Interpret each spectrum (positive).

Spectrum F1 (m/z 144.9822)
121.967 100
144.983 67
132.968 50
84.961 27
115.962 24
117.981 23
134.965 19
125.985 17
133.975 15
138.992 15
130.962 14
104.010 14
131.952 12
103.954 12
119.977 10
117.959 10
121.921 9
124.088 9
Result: Best ion formula, uncertain: C5H2N2NaS+. This scan alone may not settle the call. Some main peaks are unassigned, so the spectrum may be mixed. Elutes at 598 s.

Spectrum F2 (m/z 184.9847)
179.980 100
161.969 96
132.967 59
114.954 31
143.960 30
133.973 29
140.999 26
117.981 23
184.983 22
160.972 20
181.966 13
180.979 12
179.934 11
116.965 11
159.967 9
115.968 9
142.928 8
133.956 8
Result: Reads as inorganic or metal-containing ion. Elutes at 598 s.

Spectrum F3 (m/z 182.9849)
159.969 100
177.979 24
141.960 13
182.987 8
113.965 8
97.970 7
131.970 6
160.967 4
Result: Reads as inorganic or metal-containing ion. Elutes at 599 s.

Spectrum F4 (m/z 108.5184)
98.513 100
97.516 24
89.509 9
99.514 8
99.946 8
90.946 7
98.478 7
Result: Reads as inorganic or metal-containing ion. Elutes at 599 s.

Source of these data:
Source given for the study: environmental samples
Acquired on: maXis
Treatment: cadaver decomposition
Setting: semi-arid steppe facility
Method: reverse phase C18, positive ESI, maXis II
Material: soil swab near human cadaver
Study: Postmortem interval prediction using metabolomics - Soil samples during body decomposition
